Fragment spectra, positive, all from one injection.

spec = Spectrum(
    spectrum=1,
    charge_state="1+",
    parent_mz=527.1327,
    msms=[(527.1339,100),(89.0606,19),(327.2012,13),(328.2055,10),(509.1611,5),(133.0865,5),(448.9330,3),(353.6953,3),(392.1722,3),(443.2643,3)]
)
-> Ion formula C25H28KO10+; adduct and structure open. Another ion of the same compound would help confirm this. Eluted at 22.4 min.

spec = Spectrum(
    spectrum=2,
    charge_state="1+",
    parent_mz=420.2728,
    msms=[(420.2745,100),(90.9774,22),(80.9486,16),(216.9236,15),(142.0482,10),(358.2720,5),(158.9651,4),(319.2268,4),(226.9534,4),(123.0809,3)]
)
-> Ion C22H39NNaO5+, likely [M+Na]+ of C22H39NO5; structure open. Eluted at 22.3 min.

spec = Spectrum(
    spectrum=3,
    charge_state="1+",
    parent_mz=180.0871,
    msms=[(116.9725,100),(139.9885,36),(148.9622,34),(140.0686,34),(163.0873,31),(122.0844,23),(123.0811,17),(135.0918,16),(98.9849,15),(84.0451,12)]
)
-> Ion C6H14NO5+, likely [M+H]+ of C6H13NO5; structure open. Much of the strong signal is not assigned to this ion. Eluted at 22.4 min.

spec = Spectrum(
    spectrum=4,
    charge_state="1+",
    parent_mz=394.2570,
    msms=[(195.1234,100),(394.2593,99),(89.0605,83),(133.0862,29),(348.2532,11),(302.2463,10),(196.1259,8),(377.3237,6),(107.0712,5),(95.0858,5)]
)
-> Ion formula probably C20H37NNaO5+. Eluted at 22.5 min.
Fragment ions: 394.2593 C20H37NNaO5+ (precursor) | 348.2532 C19H35NNaO3+ loss of CH2O2 | 302.2463 C18H33NNaO+ loss of C2H4O4 | 195.1234 C8H19O5+ loss of C12H18NNa | 107.0712 C4H11O3+ | 95.0858 C7H11+

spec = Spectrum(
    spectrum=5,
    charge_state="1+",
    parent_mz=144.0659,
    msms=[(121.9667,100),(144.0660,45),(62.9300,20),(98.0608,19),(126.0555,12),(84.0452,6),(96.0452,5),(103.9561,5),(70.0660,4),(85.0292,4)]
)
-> Ion formula C6H10NO3+; adduct and structure open. A better scan would help confirm this. Much of the strong signal is not assigned to this ion. Eluted at 22.5 min.

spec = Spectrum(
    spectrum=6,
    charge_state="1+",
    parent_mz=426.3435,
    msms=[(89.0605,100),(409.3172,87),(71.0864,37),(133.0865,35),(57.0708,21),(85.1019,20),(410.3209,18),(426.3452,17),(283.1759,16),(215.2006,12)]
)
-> Tentatively CCCCCCCCCOCCOCCOCCOCCOCCOCCO (C21H44O7, [M+NH4]+). Eluted at 22.3 min.
Fragment ions: 426.3452 C21H48NO7+ (precursor) | 409.3172 C21H45O7+ loss of NH3 | 283.1759 C12H27O7+ loss of C9H21N | 133.0865 C6H13O3+ | 89.0605 C4H9O2+ | 85.1019 C6H13+ | 71.0864 C5H11+ | 57.0708 C4H9+
Candidates for C21H44O7 [M+NH4]+, with the chance of each: CCCCCCCCCOCCOCCOCCOCCOCCOCCO 61% | something else 39%

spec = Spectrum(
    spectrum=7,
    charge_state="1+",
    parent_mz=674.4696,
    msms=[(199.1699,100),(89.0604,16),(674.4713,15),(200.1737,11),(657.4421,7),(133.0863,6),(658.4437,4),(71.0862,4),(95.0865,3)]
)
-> [M+NH4]+ of C32H64O13, probably CCCCCCCCCC(=O)OCCOCCOCCOCCOCCOCCOCCOCCOCCOCCOCCO. Likely class: Fatty Acyls. Eluted at 22.4 min.
Fragment ions: 674.4713 C32H68NO13+ (precursor) | 199.1699 C12H23O2+ (*CCOC(=O)CCCCCCCCC) | 133.0863 C6H13O3+ (*CCOCCOCCO) | 89.0604 C4H9O2+ (*CCOCCO)
Candidates for C32H64O13 [M+NH4]+, with the chance of each: CCCCCCCCCC(=O)OCCOCCOCCOCCOCCOCCOCCOCCOCCOCCOCCO 76% | something else 24%

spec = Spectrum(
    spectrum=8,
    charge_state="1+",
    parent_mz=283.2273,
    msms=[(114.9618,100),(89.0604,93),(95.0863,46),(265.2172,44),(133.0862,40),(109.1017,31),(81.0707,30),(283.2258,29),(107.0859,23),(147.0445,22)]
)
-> Ion C17H31O3+, likely [M+H]+ of C17H30O3; structure open. Eluted at 22.4 min.
Fragment ions: 283.2258 C17H31O3+ (precursor) | 265.2172 C17H29O2+ loss of H2O | 109.1017 C8H13+ loss of C9H18O3 | 107.0859 C8H11+ loss of C9H20O3 | 95.0863 C7H11+ loss of C10H20O3 | 81.0707 C6H9+

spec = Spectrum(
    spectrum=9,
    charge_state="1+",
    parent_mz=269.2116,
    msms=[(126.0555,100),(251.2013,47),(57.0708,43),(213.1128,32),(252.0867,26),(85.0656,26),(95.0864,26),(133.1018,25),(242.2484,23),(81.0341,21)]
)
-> Ion formula C16H29O3+; adduct and structure open. Eluted at 22.5 min.
Fragment ions: 251.2013 C16H27O2+ loss of H2O | 133.1018 C10H13+ loss of C6H16O3 | 95.0864 C7H11+ loss of C9H18O3 | 85.0656 C5H9O+ loss of C11H20O2 | 81.0341 C5H5O+ loss of C11H24O2 | 57.0708 C4H9+

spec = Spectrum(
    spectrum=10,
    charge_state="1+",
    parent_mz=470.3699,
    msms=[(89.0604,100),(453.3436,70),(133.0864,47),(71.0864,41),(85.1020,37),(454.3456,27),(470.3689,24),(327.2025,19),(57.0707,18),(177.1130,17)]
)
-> Tentatively CCCCCCCCCOCCOCCOCCOCCOCCOCCOCCO or a related isomer (C23H48O8, [M+NH4]+). Likely class: Organooxygen compounds. Eluted at 22.3 min.
Fragment ions: 470.3689 C23H52NO8+ (precursor) | 453.3436 C23H49O8+ loss of NH3 | 327.2025 C14H31O8+ loss of C9H21N | 177.1130 C8H17O4+ | 133.0864 C6H13O3+ | 89.0604 C4H9O2+ | 85.1020 C6H13+ | 71.0864 C5H11+ | 57.0707 C4H9+
Candidates for C23H48O8 [M+NH4]+, with the chance of each: CCCCCCCCCOCCOCCOCCOCCOCCOCCOCCO 39% | something else 61%

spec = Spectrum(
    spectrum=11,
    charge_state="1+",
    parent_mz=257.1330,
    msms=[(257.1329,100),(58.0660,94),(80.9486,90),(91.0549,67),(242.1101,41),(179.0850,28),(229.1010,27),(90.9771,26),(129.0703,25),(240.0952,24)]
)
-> Ion formula C20H17+; adduct and structure open. Eluted at 22.4 min.

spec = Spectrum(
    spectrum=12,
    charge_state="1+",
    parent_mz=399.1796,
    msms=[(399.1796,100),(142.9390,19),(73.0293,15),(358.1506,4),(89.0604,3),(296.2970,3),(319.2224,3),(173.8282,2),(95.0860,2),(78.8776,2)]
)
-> Small ions: 95.0860 C7H11+, 89.0604 C4H9O2+. Formula: undetermined. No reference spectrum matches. Eluted at 22.5 min.

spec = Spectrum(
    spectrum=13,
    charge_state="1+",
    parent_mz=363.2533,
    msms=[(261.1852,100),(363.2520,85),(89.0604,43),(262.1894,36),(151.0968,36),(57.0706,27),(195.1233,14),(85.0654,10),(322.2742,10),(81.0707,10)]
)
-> Small ions: 89.0604 C4H9O2+, 85.0654 C5H9O+, 81.0707 C6H9+, 57.0706 C4H9+. Formula: undetermined. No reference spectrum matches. Eluted at 22.6 min.

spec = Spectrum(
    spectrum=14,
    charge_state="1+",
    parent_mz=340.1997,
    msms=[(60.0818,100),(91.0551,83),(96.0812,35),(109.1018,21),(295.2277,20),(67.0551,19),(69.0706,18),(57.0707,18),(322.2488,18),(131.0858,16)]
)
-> Ion formula probably C22H27O3+. The selected precursor is its M+1 isotope peak. Eluted at 22.5 min.

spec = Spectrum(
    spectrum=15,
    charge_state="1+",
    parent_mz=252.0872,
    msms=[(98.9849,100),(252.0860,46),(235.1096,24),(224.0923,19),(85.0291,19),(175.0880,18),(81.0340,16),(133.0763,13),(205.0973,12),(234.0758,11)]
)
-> Ion formula probably C12H14NO5+. The call may need more than this one scan. Much of the strong signal is not assigned to this ion. Eluted at 22.4 min.

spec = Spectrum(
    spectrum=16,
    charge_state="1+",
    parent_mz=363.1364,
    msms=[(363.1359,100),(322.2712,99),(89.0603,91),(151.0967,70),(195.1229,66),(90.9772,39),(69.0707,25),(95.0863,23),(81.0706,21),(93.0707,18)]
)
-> Small ions: 95.0863 C7H11+, 93.0707 C7H9+, 89.0603 C4H9O2+, 81.0706 C6H9+, 69.0707 C5H9+. Formula: undetermined. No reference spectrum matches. Eluted at 22.3 min.

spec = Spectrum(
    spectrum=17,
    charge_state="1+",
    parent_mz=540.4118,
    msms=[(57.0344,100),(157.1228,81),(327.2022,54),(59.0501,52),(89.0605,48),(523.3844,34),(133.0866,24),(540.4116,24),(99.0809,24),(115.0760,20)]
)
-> Ion C27H58NO9+, likely [M+NH4]+ of C27H54O9; structure open. Eluted at 22.5 min.
Fragment ions: 540.4116 C27H58NO9+ (precursor) | 327.2022 C14H31O8+ | 157.1228 C9H17O2+ | 133.0866 C6H13O3+ | 115.0760 C6H11O2+ | 99.0809 C6H11O+ | 89.0605 C4H9O2+ | 59.0501 C3H7O+ | 57.0344 C3H5O+
Candidates for C27H54O9 [M+NH4]+, with the chance of each: C=CCOCC(C)OCC(C)OCC(C)OCC(C)OCC(C)OCC(C)OCC(C)OCC(C)O (in silico) 9% | C=CCOC(C)COC(C)COC(C)COC(C)COC(C)COC(C)COC(C)COC(C)CO (in silico) 6% | CCC(C)(C)C(=O)OCCCOCCCOCCCOCCCOCCCOCCCOCCCO 4% | something else 81%

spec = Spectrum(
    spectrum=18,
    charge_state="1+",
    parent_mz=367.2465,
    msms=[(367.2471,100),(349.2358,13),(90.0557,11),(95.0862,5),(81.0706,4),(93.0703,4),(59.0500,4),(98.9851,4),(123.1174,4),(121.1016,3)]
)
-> Tentatively bempedoic acid, CC(C)(CCCCCC(O)CCCCCC(C)(C)C(=O)O)C(=O)O or a related isomer (C19H36O5, [M+Na]+). Eluted at 22.3 min.
Fragment ions: 367.2471 C19H36NaO5+ (precursor) | 349.2358 C19H34NaO4+ loss of H2O | 123.1174 C9H15+ | 121.1016 C9H13+ | 95.0862 C7H11+ | 93.0703 C7H9+ | 81.0706 C6H9+ | 59.0500 C3H7O+
Candidates for C19H36O5 [M+Na]+, with the chance of each: bempedoic acid, CC(C)(CCCCCC(O)CCCCCC(C)(C)C(=O)O)C(=O)O 62% | 10-hydroxynonadecanedioic acid, O=C(O)CCCCCCCCC(O)CCCCCCCCC(=O)O 8% | 9-hydroxynonadecanedioic acid, O=C(O)CCCCCCCCCC(O)CCCCCCCC(=O)O 3% | something else 27%

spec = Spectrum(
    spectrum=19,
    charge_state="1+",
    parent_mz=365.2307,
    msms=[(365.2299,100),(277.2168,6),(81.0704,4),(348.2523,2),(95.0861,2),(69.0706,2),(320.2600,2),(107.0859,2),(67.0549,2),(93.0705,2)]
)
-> Ion C19H34NaO5+, likely [M+Na]+ of C19H34O5; structure open. Eluted at 22.5 min.
Fragment ions: 365.2299 C19H34NaO5+ (precursor) | 277.2168 C18H29O2+ loss of CH5NaO3 | 107.0859 C8H11+ | 95.0861 C7H11+ | 93.0705 C7H9+ | 81.0704 C6H9+ | 69.0706 C5H9+ | 67.0549 C5H7+

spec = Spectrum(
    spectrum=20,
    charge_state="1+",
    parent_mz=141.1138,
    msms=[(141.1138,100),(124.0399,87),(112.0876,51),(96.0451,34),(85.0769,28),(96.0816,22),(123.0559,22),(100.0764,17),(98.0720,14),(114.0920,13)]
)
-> Ion C6H13N4+, likely [M+H]+ of C6H12N4; structure open. Eluted at 22.4 min.

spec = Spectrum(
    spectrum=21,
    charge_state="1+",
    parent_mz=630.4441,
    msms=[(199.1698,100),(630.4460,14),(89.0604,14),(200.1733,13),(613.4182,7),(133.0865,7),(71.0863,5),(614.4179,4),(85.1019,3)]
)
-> [M+NH4]+ of C30H60O12, probably CCCCCCCCCC(=O)OCCOCCOCCOCCOCCOCCOCCOCCOCCOCCO. Likely class: Fatty Acyls. Eluted at 22.4 min.
Fragment ions: 630.4460 C30H64NO12+ (precursor) | 613.4182 C30H61O12+ loss of NH3 | 199.1698 C12H23O2+ (*CCOC(=O)CCCCCCCCC) | 133.0865 C6H13O3+ (*CCOCCOCCO) | 89.0604 C4H9O2+ (*CCOCCO) | 71.0863 C5H11+ (*CCCCC)
Candidates for C30H60O12 [M+NH4]+, with the chance of each: CCCCCCCCCC(=O)OCCOCCOCCOCCOCCOCCOCCOCCOCCOCCO 74% | something else 26%

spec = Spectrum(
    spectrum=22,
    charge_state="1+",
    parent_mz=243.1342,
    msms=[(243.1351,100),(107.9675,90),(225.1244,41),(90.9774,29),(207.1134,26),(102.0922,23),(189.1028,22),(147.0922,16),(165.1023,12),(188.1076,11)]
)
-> Ion formula probably C11H19N2O4+. Eluted at 22.6 min.
Fragment ions: 243.1351 C11H19N2O4+ (precursor) | 225.1244 C11H17N2O3+ loss of H2O | 207.1134 C11H15N2O2+ loss of 2 H2O | 189.1028 C11H13N2O+ loss of 3 H2O | 165.1023 C9H13N2O+ loss of C2H6O3 | 147.0922 C9H11N2+ loss of C2H8O4 | 102.0922 C5H12NO+ loss of C6H7NO3

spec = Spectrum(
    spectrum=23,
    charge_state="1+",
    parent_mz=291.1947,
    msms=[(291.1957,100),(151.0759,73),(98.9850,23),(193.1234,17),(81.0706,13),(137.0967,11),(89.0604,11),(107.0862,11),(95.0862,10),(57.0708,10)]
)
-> Small ions: 137.0967 C9H13O+, 107.0862 C8H11+, 95.0862 C7H11+, 89.0604 C4H9O2+, 81.0706 C6H9+. Formula: undetermined. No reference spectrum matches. Eluted at 22.5 min.

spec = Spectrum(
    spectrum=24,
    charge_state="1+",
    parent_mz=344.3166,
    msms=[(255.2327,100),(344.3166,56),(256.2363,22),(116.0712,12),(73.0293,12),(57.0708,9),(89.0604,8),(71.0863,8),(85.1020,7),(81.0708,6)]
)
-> Ion C20H42NO3+, likely [M]+ of C20H42NO3; structure open. Eluted at 22.5 min.
Fragment ions: 344.3166 C20H42NO3+ (precursor) | 255.2327 C16H31O2+ loss of C4H11NO | 116.0712 C5H10NO2+ | 85.1020 C6H13+ | 81.0708 C6H9+ | 73.0293 C3H5O2+ | 71.0863 C5H11+ | 57.0708 C4H9+
Candidates for C20H42NO3 [M]+, with the chance of each: CCCCCCCCCCCCCC(=O)OCC[N+](C)(C)CCO (in silico) 13% | something else 87%

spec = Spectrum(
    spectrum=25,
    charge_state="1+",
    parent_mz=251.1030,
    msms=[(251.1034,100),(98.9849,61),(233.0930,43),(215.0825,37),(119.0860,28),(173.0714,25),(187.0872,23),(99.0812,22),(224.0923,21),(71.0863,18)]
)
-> Ion formula probably C12H15N2O4+. Eluted at 22.5 min.
Fragment ions: 251.1034 C12H15N2O4+ (precursor) | 233.0930 C12H13N2O3+ loss of H2O | 224.0923 C11H14NO4+ loss of HCN | 215.0825 C12H11N2O2+ loss of 2 H2O | 187.0872 C11H11N2O+ loss of CH2O2 + H2O | 173.0714 C10H9N2O+ loss of C2H6O3 | 119.0860 C9H11+ loss of C3H4N2O4 | 99.0812 C6H11O+ loss of C6H4N2O3 | 71.0863 C5H11+ loss of C7H4N2O4

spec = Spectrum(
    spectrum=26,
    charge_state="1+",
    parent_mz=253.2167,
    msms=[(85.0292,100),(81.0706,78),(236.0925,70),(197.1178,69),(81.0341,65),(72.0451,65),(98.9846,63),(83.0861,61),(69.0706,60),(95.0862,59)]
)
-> Small ions: 95.0862 C7H11+, 85.0292 C4H5O2+, 83.0861 C6H11+, 81.0706 C6H9+, 81.0341 C5H5O+, 69.0706 C5H9+. Formula: undetermined. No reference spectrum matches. Eluted at 22.3 min.

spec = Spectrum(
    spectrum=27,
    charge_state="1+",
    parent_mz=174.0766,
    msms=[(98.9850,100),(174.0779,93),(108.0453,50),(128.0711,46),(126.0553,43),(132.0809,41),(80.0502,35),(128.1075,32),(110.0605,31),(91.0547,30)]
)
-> Ion formula probably C7H12NO4+. Eluted at 22.4 min.
Fragment ions: 174.0779 C7H12NO4+ (precursor) | 128.0711 C6H10NO2+ loss of CH2O2 | 126.0553 C6H8NO2+ loss of CH4O2 | 110.0605 C6H8NO+ loss of CH2O2 + H2O | 108.0453 C6H6NO+ loss of CH6O3 | 80.0502 C5H6N+ loss of C2H6O4

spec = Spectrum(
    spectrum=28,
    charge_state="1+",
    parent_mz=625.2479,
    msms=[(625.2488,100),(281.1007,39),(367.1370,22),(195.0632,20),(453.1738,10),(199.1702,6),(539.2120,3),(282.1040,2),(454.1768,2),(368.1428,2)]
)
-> Tentatively CC1CC(=O)OC(C)CC(=O)OC(C)CC(=O)OC(C)CC(=O)OC(C)CC(=O)OC(C)CC(=O)OC(C)CC(=O)O1 (C28H42O14, [M+Na]+). Likely class: Carboxylic acids and derivatives. Eluted at 22.4 min.
Fragment ions: 625.2488 C28H42NaO14+ (precursor) | 539.2120 C24H36NaO12+ loss of C4H6O2 | 281.1007 C12H18NaO6+ | 199.1702 C12H23O2+ | 195.0632 C8H12NaO4+
Candidates for C28H42O14 [M+Na]+, with the chance of each: CC1CC(=O)OC(C)CC(=O)OC(C)CC(=O)OC(C)CC(=O)OC(C)CC(=O)OC(C)CC(=O)OC(C)CC(=O)O1 58% | CCC1OC(=O)C(CC)OC(=O)C(CC)OC(=O)C(CC)OC(=O)C(CC)OC(=O)C(CC)OC(=O)C(CC)OC1=O 6% | something else 36%

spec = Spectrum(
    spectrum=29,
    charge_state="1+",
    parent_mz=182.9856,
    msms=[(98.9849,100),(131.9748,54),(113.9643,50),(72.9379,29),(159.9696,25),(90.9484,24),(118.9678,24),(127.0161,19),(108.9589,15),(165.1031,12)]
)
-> Likely inorganic or metal-containing ion. Eluted at 22.3 min.

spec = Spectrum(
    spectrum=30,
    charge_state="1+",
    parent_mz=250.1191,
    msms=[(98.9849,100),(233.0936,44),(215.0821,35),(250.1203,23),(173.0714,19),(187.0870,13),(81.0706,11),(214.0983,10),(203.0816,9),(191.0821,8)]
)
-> Ion formula probably C12H16N3O3+. Eluted at 22.3 min.
Fragment ions: 250.1203 C12H16N3O3+ (precursor) | 233.0936 C12H13N2O3+ loss of NH3 | 215.0821 C12H11N2O2+ loss of H2O + NH3 | 214.0983 C12H12N3O+ loss of 2 H2O | 203.0816 C11H11N2O2+ loss of CH5NO | 191.0821 C10H11N2O2+ loss of C2H5NO | 187.0870 C11H11N2O+ loss of CH5NO2 | 173.0714 C10H9N2O+ loss of C2H7NO2 | 81.0706 C6H9+ loss of C6H7N3O3

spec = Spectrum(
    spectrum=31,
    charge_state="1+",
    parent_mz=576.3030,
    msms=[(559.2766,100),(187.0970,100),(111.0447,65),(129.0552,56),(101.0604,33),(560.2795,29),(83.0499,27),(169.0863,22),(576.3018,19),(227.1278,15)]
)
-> Ion C27H46NO12+, likely [M+NH4]+ of C27H42O12; structure open. Eluted at 22.3 min.
Fragment ions: 576.3018 C27H46NO12+ (precursor) | 559.2766 C27H43O12+ loss of NH3 | 187.0970 C9H15O4+ | 169.0863 C9H13O3+ | 129.0552 C6H9O3+ | 111.0447 C6H7O2+ | 101.0604 C5H9O2+ | 83.0499 C5H7O+

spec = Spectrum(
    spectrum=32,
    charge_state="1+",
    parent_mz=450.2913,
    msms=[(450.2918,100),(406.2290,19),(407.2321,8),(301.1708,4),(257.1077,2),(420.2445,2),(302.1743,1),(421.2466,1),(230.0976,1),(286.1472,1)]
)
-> Ion formula probably C31H36N3+. Eluted at 22.5 min.
Fragment ions: 450.2918 C31H36N3+ (precursor) | 420.2445 C29H30N3+ loss of C2H6 | 406.2290 C28H28N3+ loss of C3H8 | 301.1708 C21H21N2+ loss of C10H15N | 257.1077 C18H13N2+ loss of C13H23N | 230.0976 C17H12N+

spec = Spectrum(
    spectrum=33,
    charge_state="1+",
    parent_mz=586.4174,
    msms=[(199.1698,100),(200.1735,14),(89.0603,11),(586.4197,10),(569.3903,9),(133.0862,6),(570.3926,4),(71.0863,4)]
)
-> [M+NH4]+ of C28H56O11, probably CCCCCCCCCC(=O)OCCOCCOCCOCCOCCOCCOCCOCCOCCO. Eluted at 22.4 min.
Fragment ions: 586.4197 C28H60NO11+ (precursor) | 199.1698 C12H23O2+ (*CCOC(=O)CCCCCCCCC) | 133.0862 C6H13O3+ (*CCOCCOCCO) | 89.0603 C4H9O2+ (*CCOCCO) | 71.0863 C5H11+ (*CCCCC)
Candidates for C28H56O11 [M+NH4]+, with the chance of each: CCCCCCCCCC(=O)OCCOCCOCCOCCOCCOCCOCCOCCOCCO 71% | something else 29%

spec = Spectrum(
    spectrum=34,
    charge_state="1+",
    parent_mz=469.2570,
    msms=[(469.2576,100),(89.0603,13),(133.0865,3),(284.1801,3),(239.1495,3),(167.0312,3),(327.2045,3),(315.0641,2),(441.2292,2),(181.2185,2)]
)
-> Ion formula probably C26H38NaO6+. Eluted at 22.5 min.
Fragment ions: 469.2576 C26H38NaO6+ (precursor) | 239.1495 C10H23O6+

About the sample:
Source: Cyrtopodium glutiniferum
MS platform: Q Exactive Plus
Preparation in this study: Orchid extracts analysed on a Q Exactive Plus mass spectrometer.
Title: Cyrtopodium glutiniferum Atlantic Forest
